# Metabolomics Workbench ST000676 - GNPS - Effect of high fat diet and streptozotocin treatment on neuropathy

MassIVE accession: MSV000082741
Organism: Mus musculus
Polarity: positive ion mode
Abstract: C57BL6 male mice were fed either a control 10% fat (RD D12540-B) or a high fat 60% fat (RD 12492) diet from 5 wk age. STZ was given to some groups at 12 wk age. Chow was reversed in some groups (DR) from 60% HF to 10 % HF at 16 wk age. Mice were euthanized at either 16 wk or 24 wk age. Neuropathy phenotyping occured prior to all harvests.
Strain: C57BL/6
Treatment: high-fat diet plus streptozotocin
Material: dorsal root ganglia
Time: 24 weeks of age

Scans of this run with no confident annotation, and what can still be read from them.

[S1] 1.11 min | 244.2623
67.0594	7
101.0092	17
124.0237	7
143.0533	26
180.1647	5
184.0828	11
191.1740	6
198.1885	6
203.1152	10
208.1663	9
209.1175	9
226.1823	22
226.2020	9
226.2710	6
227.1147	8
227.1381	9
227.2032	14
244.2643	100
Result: Ion formula probably C15H34NO+.

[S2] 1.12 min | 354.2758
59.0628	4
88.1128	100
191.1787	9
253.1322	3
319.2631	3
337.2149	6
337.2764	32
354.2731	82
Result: Fragments with one fitting formula: 88.1128 C5H14N+. Tentative formulas, best first: C24H36NO+, score 0.28. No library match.

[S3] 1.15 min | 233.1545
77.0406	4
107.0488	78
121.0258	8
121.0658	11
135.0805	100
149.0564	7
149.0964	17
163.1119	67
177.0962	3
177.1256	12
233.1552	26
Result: Ion formula probably C15H21O2+. This scan alone may not settle the call. (p = 0.57).
Peaks:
- 107.0488 C7H7O+ loss of C8H14O
- 121.0658 C8H9O+ loss of C7H12O
- 135.0805 C9H11O+ loss of C6H10O
- 149.0964 C10H13O+ loss of C5H8O
- 163.1119 C11H15O+ loss of C4H6O
- 233.1552 C15H21O2+ (precursor)

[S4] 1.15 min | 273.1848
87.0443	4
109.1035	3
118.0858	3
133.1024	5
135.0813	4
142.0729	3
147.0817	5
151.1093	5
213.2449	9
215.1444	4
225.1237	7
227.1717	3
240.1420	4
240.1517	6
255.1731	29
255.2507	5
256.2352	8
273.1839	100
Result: Tentatively Galaxolidone, CC1COC(=O)c2cc3c(cc21)C(C)(C)C(C)C3(C)C (C18H24O2, [M+H]+). (p = 0.53).
Ranked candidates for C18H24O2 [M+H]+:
- Galaxolidone, CC1COC(=O)c2cc3c(cc21)C(C)(C)C(C)C3(C)C, p=0.53
- other, p=0.47
Peaks:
- 87.0443 C4H7O2+ loss of C14H18
- 133.1024 C10H13+ loss of C8H12O2
- 135.0813 C9H11O+ loss of C9H14O
- 147.0817 C10H11O+ loss of C8H14O
- 215.1444 C15H19O+ loss of C3H6O
- 240.1517 C17H20O+•
- 255.1731 C18H23O+ loss of H2O
- 273.1839 C18H25O2+ (precursor)

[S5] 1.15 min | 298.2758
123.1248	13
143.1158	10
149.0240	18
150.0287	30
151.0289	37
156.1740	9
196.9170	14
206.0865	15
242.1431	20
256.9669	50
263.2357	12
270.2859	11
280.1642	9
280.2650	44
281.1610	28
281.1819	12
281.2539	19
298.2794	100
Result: Ion formula probably C18H36NO2+. This scan alone may not settle the call.

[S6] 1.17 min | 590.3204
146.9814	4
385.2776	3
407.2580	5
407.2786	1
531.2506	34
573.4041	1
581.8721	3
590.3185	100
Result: A weak lead: LPC 22:6, C30H50NO7P, [M+Na]+. (p = 0.63).
Peaks:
- 146.9814 C2H5NaO4P+
- 531.2506 C27H41NaO7P+ loss of C3H9N
- 590.3185 C30H50NNaO7P+ (precursor)

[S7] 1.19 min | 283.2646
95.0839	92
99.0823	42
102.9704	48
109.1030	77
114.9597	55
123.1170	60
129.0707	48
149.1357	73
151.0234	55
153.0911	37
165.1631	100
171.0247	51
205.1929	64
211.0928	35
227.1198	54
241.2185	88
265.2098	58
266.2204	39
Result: Losses from the precursor: C3H6 to 241.2185. Fragments with one fitting formula: 123.1170 C9H15+. No confident formula. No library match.

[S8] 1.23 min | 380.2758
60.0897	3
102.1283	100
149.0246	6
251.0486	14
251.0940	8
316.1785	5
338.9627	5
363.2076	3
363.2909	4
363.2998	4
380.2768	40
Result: Fragments with one fitting formula: 102.1283 C6H16N+. Tentative formulas, best first: C22H38NO4+, score 0.09. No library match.

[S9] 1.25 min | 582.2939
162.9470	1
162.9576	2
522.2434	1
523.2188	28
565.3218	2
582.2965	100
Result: Probably LPC 20:4, C28H50NO7P, as [M+K]+. Another ion of the same compound would help confirm this. (p = 0.90).
Peaks:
- 523.2188 C25H41KO7P+ loss of C3H9N
- 582.2965 C28H50KNO7P+ (precursor)

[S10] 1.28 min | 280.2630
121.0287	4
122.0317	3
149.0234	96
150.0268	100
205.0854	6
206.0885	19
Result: Ion formula probably C18H34NO+. Another ion of the same compound would help confirm this. Some main peaks are unassigned, so the spectrum may be mixed.

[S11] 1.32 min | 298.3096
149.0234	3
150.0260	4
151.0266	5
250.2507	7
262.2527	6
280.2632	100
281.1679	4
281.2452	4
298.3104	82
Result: Ion formula probably C19H40NO+. This spectrum alone may not be enough to confirm it.

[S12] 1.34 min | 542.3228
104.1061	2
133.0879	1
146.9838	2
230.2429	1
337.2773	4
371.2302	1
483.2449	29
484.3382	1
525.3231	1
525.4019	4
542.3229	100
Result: Ion formula probably C26H50NNaO7P+. This scan alone may not settle the call.

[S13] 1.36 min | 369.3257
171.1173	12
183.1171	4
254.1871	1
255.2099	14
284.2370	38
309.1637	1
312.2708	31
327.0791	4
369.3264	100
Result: Likely formula C25H40N2 ([M+H]+, ion C25H41N2+). (p = 0.89).
Peaks:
- 171.1173 C13H15+ loss of C12H26N2
- 183.1171 C14H15+ loss of C11H26N2
- 255.2099 C19H27+ loss of C6H14N2
- 284.2370 C20H30N+ loss of C5H11N
- 312.2708 C22H34N+ loss of C3H7N
- 369.3264 C25H41N2+ (precursor)

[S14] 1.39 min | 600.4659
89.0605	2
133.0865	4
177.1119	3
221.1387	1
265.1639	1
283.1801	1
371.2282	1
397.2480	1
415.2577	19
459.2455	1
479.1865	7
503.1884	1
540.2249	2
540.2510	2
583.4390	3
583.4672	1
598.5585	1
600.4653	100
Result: Ion formula C30H66NO10+; adduct and structure open.

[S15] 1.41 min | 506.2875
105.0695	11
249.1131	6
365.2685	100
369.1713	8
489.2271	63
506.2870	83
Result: Ion formula probably C24H45NO8P+. Class: Glycerophospholipids. (p = 0.69).
Peaks:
- 105.0695 C8H9+
- 249.1131 C14H17O4+
- 365.2685 C22H37O4+ loss of C2H8NO4P
- 506.2870 C24H45NO8P+ (precursor)
